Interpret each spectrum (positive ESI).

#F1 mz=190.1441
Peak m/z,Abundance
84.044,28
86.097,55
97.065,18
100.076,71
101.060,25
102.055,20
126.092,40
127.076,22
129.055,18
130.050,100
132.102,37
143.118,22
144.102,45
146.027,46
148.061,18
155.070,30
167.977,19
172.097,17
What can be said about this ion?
Best ion formula, uncertain: C9H20NO3+. Confidence 0.63. RT 38 s.
Peak assignments: m/z 84.044 C4H6NO+; m/z 86.097 C5H12N+; m/z 97.065 C6H9O+ (C3H11NO2 lost); m/z 100.076 C5H10NO+ (C4H10O2 lost); m/z 101.060 C5H9O2+ (C4H11NO lost); m/z 102.055 C4H8NO2+ (C5H12O lost); m/z 126.092 C7H12NO+ (C2H8O2 lost); m/z 127.076 C7H11O2+ (C2H9NO lost); m/z 132.102 C6H14NO2+ (C3H6O lost); m/z 144.102 C7H14NO2+ (C2H6O lost)

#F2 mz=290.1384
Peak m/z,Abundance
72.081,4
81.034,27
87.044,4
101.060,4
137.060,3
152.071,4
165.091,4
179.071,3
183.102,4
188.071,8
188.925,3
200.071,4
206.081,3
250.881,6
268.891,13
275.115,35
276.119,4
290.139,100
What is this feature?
C16H20NO4+; most likely C16H19NO4 as [M+H]+. No structure assigned. Confidence 0.81. RT 55 s.
Peak assignments: m/z 72.081 C4H10N+; m/z 81.034 C5H5O+; m/z 87.044 C4H7O2+; m/z 101.060 C5H9O2+; m/z 137.060 C8H9O2+; m/z 152.071 C8H10NO2+; m/z 165.091 C10H13O2+; m/z 179.071 C10H11O3+; m/z 183.102 C10H15O3+; m/z 188.071 C11H10NO2+; m/z 200.071 C12H10NO2+ (C4H10O2 lost); m/z 206.081 C11H12NO3+ (C5H8O lost); m/z 275.115 C15H17NO4+•; m/z 290.139 precursor

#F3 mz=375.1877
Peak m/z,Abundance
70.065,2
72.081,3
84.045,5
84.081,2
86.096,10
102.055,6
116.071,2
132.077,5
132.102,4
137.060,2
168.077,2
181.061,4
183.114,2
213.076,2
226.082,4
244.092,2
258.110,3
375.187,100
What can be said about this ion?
Best ion formula, uncertain: C15H27N4O7+. Confidence 0.64. RT 51 s.
Possible structures for C15H26N4O7 [M+H]+ (probability): 0.17 Gln-Asp-Ile, CCC(C)C(NC(=O)C(CC(=O)O)NC(=O)C(N)CCC(N)=O)C(=O)O; 0.08 Glu-Asn-Ile, CCC(C)C(NC(=O)C(CC(N)=O)NC(=O)C(N)CCC(=O)O)C(=O)O; 0.75 not listed
Peak assignments: m/z 70.065 C4H8N+; m/z 72.081 C4H10N+; m/z 84.045 C4H6NO+; m/z 84.081 C5H10N+; m/z 86.096 C5H12N+; m/z 102.055 C4H8NO2+; m/z 116.071 C5H10NO2+; m/z 132.077 C4H10N3O2+; m/z 132.102 C6H14NO2+; m/z 137.060 C8H9O2+; m/z 168.077 C7H10N3O2+; m/z 181.061 C8H9N2O3+; m/z 183.114 C9H15N2O2+; m/z 213.076 C10H13O5+; m/z 226.082 C9H12N3O4+; m/z 244.092 C9H14N3O5+; m/z 258.110 C10H16N3O5+; m/z 375.187 precursor

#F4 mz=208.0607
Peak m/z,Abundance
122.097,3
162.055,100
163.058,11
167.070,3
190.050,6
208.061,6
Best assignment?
C10H10NO4+; most likely C10H9NO4 as [M+H]+. No structure assigned. Confidence 0.89. RT 46 s.
Peak assignments: m/z 162.055 C9H8NO2+ (CH2O2 lost); m/z 190.050 C10H8NO3+ (H2O lost); m/z 208.061 precursor

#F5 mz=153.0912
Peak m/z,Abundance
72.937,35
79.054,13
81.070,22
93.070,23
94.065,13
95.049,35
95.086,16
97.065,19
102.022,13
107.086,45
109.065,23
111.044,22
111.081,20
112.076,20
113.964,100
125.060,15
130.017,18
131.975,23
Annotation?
Losses from the precursor: C2H2O to 111.081, C3H6 to 111.044, CH2O2 to 107.086, C2H4O2 to 93.070. By mass alone: 125.060 C7H9O2+, 112.076 C6H10NO+, 111.081 C7H11O+, 111.044 C6H7O2+, 109.065 C7H9O+, 107.086 C8H11+, 97.065 C6H9O+, 95.086 C7H11+, 95.049 C6H7O+, 94.065 C6H8N+, 93.070 C7H9+, 81.070 C6H9+, 79.054 C6H7+. No confident formula. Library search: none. RT 72 s.

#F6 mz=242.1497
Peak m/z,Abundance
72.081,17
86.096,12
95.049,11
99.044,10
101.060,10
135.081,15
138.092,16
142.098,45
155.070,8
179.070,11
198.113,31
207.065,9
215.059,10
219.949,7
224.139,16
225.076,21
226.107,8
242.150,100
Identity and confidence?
Best ion formula, uncertain: C11H20N3O3+. This scan alone may not settle the call. Confidence 0.90. RT 70 s.
Peak assignments: m/z 72.081 C4H10N+; m/z 86.096 C5H12N+; m/z 95.049 C6H7O+; m/z 99.044 C5H7O2+; m/z 101.060 C5H9O2+; m/z 135.081 C9H11O+; m/z 138.092 C8H12NO+; m/z 142.098 C6H12N3O+; m/z 155.070 C8H11O3+ (C3H9N3 lost); m/z 198.113 C10H16NO3+ (CH4N2 lost); m/z 224.139 C11H18N3O2+ (H2O lost); m/z 242.150 precursor

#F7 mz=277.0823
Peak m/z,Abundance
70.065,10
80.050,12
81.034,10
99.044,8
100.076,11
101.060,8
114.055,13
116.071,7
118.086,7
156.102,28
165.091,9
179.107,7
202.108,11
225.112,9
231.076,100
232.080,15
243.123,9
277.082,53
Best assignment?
Best ion formula, uncertain: C13H13N2O5+. This scan alone may not settle the call. Confidence 0.76. RT 49 s.
Peak assignments: m/z 70.065 C4H8N+; m/z 80.050 C5H6N+; m/z 81.034 C5H5O+; m/z 99.044 C5H7O2+; m/z 101.060 C5H9O2+; m/z 114.055 C5H8NO2+; m/z 165.091 C10H13O2+; m/z 231.076 C12H11N2O3+ (CH2O2 lost); m/z 277.082 precursor

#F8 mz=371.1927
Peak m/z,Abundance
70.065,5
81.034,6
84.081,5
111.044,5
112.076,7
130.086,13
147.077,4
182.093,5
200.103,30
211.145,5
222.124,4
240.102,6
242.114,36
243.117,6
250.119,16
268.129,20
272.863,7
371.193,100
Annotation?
Best ion formula, uncertain: C16H27N4O6+. Another ion of the same compound would help confirm this. Confidence 0.77. RT 52 s.
Peak assignments: m/z 70.065 C4H8N+; m/z 81.034 C5H5O+; m/z 84.081 C5H10N+; m/z 111.044 C6H7O2+; m/z 112.076 C6H10NO+; m/z 130.086 C6H12NO2+; m/z 147.077 C5H11N2O3+; m/z 182.093 C8H12N3O2+; m/z 200.103 C8H14N3O3+; m/z 211.145 C11H19N2O2+; m/z 222.124 C11H16N3O2+; m/z 240.102 C15H14NO2+; m/z 242.114 C10H16N3O4+; m/z 250.119 C12H16N3O3+; m/z 268.129 C12H18N3O4+; m/z 371.193 precursor

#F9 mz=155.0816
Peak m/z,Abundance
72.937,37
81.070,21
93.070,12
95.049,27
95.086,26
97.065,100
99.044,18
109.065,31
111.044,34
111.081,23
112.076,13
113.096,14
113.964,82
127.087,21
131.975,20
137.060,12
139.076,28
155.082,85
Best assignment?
Likely Cyclo-prolylglycine, O=C1NCC(=O)N2CCCC12 or a close isomer (C7H10N2O2, [M+H]+). RT 47 s.

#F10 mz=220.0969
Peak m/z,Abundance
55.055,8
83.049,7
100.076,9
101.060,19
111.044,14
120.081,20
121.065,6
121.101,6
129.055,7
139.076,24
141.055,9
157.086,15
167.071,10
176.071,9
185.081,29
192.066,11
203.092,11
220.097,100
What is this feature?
Composition C12H14NO3+; not identified further. This scan alone may not settle the call. Confidence 0.98. RT 60 s.
Peak assignments: m/z 55.055 C4H7+; m/z 83.049 C5H7O+; m/z 100.076 C5H10NO+; m/z 101.060 C5H9O2+; m/z 111.044 C6H7O2+; m/z 120.081 C8H10N+; m/z 121.065 C8H9O+ (C4H5NO2 lost); m/z 121.101 C9H13+ (C3HNO3 lost); m/z 129.055 C6H9O3+ (C6H5N lost); m/z 139.076 C8H11O2+ (C4H3NO lost); m/z 141.055 C7H9O3+ (C5H5N lost); m/z 167.071 C9H11O3+ (C3H3N lost); m/z 176.071 C10H10NO2+ (C2H4O lost); m/z 192.066 C10H10NO3+ (C2H4 lost); m/z 220.097 precursor

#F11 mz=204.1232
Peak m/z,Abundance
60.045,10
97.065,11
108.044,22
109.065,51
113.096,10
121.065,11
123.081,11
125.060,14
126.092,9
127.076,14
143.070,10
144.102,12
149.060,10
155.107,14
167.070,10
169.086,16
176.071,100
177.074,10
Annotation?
Composition C9H18NO4+; not identified further. Confidence 0.97. RT 44 s.
Peak assignments: m/z 97.065 C6H9O+; m/z 109.065 C7H9O+ (C2H9NO3 lost); m/z 113.096 C7H13O+ (C2H5NO3 lost); m/z 121.065 C8H9O+ (CH9NO3 lost); m/z 123.081 C8H11O+ (CH7NO3 lost); m/z 125.060 C7H9O2+ (C2H9NO2 lost); m/z 127.076 C7H11O2+ (C2H7NO2 lost); m/z 143.070 C7H11O3+ (C2H7NO lost); m/z 169.086 C9H13O3+ (H2O + NH3 lost)

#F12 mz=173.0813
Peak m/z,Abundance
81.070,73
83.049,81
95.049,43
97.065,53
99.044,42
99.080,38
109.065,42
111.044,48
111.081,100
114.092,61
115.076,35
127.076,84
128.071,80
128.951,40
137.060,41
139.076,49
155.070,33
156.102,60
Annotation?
Losses from the precursor: 2 H2O to 137.060, CH2O2 to 127.076, CH2O2 + H2O to 109.065, C2H2O3 to 99.080. By mass alone: 155.070 C8H11O3+, 128.071 C6H10NO2+, 127.076 C7H11O2+, 115.076 C6H11O2+, 111.081 C7H11O+, 111.044 C6H7O2+, 109.065 C7H9O+, 99.080 C6H11O+, 99.044 C5H7O2+, 97.065 C6H9O+, 95.049 C6H7O+, 83.049 C5H7O+, 81.070 C6H9+. No confident formula. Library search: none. RT 28 s.

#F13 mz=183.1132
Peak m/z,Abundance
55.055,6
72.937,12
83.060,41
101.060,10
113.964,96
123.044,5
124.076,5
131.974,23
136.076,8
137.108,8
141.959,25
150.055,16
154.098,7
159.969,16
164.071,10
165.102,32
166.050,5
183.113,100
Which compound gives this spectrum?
Best ion formula, uncertain: C9H15N2O2+. Another ion of the same compound would help confirm this. RT 26 s.

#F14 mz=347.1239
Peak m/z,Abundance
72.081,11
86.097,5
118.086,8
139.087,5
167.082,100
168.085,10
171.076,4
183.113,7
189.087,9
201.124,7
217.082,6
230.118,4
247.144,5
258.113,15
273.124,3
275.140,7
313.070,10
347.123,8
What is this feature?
C17H19N2O6+; most likely C17H18N2O6 as [M+H]+. No structure assigned. Confidence 0.73. RT 53 s.
Peak assignments: m/z 72.081 C4H10N+; m/z 86.097 C5H12N+; m/z 118.086 C5H12NO2+; m/z 139.087 C7H11N2O+; m/z 167.082 C8H11N2O2+; m/z 183.113 C9H15N2O2+; m/z 189.087 C7H13N2O4+; m/z 217.082 C8H13N2O5+; m/z 247.144 C14H19N2O2+ (C3O4 lost); m/z 258.113 C15H16NO3+ (C2H3NO3 lost); m/z 275.140 C15H19N2O3+ (C2O3 lost); m/z 347.123 precursor

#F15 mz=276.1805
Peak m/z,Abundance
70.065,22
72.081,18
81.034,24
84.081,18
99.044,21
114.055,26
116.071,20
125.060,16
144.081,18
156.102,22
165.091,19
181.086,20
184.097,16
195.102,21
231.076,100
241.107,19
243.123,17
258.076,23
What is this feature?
By mass alone: 156.102 C8H14NO2+, 116.071 C5H10NO2+, 114.055 C5H8NO2+, 99.044 C5H7O2+, 84.081 C5H10N+, 72.081 C4H10N+, 70.065 C4H8N+. Often a marker: 84.081 (lysine or pipecolate immonium), 70.065 (proline immonium); isomers are possible. No confident formula. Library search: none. RT 52 s.

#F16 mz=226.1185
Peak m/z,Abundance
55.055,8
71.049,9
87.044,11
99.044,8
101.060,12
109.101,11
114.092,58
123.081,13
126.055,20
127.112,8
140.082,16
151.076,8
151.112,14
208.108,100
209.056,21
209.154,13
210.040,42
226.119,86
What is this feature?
C10H16N3O3+; most likely C10H15N3O3 as [M+H]+. No structure assigned. Confidence 0.88. RT 68 s.
Peak assignments: m/z 55.055 C4H7+; m/z 71.049 C4H7O+; m/z 87.044 C4H7O2+; m/z 99.044 C5H7O2+; m/z 101.060 C5H9O2+; m/z 109.101 C8H13+; m/z 114.092 C6H12NO+; m/z 123.081 C8H11O+; m/z 126.055 C6H8NO2+; m/z 127.112 C8H15O+ (C2HN3O2 lost); m/z 140.082 C6H10N3O+ (C4H6O2 lost); m/z 151.076 C9H11O2+ (CH5N3O lost); m/z 208.108 C10H14N3O2+ (H2O lost); m/z 226.119 precursor

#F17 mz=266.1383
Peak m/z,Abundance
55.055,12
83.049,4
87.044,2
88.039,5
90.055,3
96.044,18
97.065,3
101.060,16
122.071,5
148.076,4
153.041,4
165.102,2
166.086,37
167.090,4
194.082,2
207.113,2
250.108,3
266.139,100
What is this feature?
Best ion formula, uncertain: C14H20NO4+. Confidence 0.83. RT 42 s.
Peak assignments: m/z 55.055 C4H7+; m/z 83.049 C5H7O+; m/z 87.044 C4H7O2+; m/z 88.039 C3H6NO2+; m/z 90.055 C3H8NO2+; m/z 96.044 C5H6NO+; m/z 97.065 C6H9O+; m/z 101.060 C5H9O2+; m/z 148.076 C9H10NO+; m/z 166.086 C9H12NO2+; m/z 194.082 C10H12NO3+ (C4H8O lost); m/z 250.108 C13H16NO4+ (CH4 lost); m/z 266.139 precursor

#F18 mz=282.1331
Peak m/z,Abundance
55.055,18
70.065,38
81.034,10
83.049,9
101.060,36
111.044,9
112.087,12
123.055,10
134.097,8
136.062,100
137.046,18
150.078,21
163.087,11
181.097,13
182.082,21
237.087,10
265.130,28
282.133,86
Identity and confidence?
Best ion formula, uncertain: C14H20NO5+. This scan alone may not settle the call. RT 27 s.

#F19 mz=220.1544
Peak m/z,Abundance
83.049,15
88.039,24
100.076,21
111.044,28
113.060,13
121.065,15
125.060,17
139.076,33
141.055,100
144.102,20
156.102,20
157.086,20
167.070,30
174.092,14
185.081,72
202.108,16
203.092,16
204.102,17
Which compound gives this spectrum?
Best ion formula, uncertain: C10H22NO4+. RT 32 s.

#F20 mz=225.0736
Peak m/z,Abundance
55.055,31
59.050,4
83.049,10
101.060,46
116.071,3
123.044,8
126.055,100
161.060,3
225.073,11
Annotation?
Composition C9H14NaO5+; not identified further. Another ion of the same compound would help confirm this. RT 47 s.

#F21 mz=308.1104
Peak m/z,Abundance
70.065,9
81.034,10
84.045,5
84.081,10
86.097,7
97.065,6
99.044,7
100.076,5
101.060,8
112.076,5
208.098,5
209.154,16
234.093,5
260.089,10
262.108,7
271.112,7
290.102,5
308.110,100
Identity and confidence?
Best ion formula, uncertain: C13H19NNaO6+. Another ion of the same compound would help confirm this. Confidence 0.68. RT 72 s.
Peak assignments: m/z 70.065 C4H8N+; m/z 81.034 C5H5O+; m/z 84.045 C4H6NO+; m/z 84.081 C5H10N+; m/z 86.097 C5H12N+; m/z 97.065 C6H9O+; m/z 99.044 C5H7O2+; m/z 100.076 C5H10NO+; m/z 101.060 C5H9O2+; m/z 112.076 C6H10NO+; m/z 208.098 C11H14NO3+; m/z 260.089 C12H15NNaO4+ (CH4O2 lost); m/z 308.110 precursor

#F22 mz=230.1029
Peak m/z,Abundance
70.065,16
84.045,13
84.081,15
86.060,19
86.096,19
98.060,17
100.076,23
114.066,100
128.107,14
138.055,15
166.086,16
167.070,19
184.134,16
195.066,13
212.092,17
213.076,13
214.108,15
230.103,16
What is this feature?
Best ion formula, uncertain: C10H16NO5+. Confidence 0.78. RT 30 s.
Peak assignments: m/z 70.065 C4H8N+; m/z 84.045 C4H6NO+; m/z 84.081 C5H10N+; m/z 86.060 C4H8NO+; m/z 86.096 C5H12N+; m/z 98.060 C5H8NO+; m/z 100.076 C5H10NO+; m/z 128.107 C7H14NO+; m/z 138.055 C7H8NO2+ (C3H8O3 lost); m/z 166.086 C9H12NO2+ (CH2O2 + H2O lost); m/z 167.070 C9H11O3+ (CH5NO2 lost); m/z 195.066 C10H11O4+ (H2O + NH3 lost); m/z 212.092 C10H14NO4+ (H2O lost); m/z 213.076 C10H13O5+ (NH3 lost); m/z 230.103 precursor

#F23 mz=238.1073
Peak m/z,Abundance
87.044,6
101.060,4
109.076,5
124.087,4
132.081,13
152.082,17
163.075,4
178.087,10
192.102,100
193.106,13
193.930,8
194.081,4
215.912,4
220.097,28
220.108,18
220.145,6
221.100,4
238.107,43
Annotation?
C12H16NO4+; most likely C12H15NO4 as [M+H]+. No structure assigned. Confidence 0.82. RT 40 s.
Peak assignments: m/z 87.044 C4H7O2+; m/z 101.060 C5H9O2+; m/z 132.081 C9H10N+; m/z 163.075 C10H11O2+ (C2H5NO2 lost); m/z 178.087 C10H12NO2+ (C2H4O2 lost); m/z 192.102 C11H14NO2+ (CH2O2 lost); m/z 194.081 C10H12NO3+ (C2H4O lost); m/z 220.097 C12H14NO3+ (H2O lost); m/z 238.107 precursor

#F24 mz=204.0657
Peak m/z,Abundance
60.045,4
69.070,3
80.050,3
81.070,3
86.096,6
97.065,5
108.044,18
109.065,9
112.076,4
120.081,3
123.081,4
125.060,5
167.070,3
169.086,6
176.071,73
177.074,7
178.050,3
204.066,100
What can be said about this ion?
Best ion formula, uncertain: C11H10NO3+. Another ion of the same compound would help confirm this. Confidence 0.69. RT 42 s.
Peak assignments: m/z 108.044 C6H6NO+ (C5H4O2 lost); m/z 176.071 C10H10NO2+ (CO lost); m/z 178.050 C9H8NO3+ (C2H2 lost); m/z 204.066 precursor

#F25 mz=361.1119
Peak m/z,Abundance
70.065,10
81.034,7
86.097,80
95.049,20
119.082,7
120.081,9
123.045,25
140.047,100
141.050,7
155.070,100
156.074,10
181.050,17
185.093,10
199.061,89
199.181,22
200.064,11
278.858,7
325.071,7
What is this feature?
By mass alone: 155.070 C8H11O3+, 123.045 C7H7O2+, 120.081 C8H10N+, 119.082 C4H11N2O2+, 95.049 C6H7O+, 86.097 C5H12N+, 81.034 C5H5O+, 70.065 C4H8N+. Often a marker: 86.097 (leucine or isoleucine immonium); isomers are possible. No confident formula. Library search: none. RT 61 s.
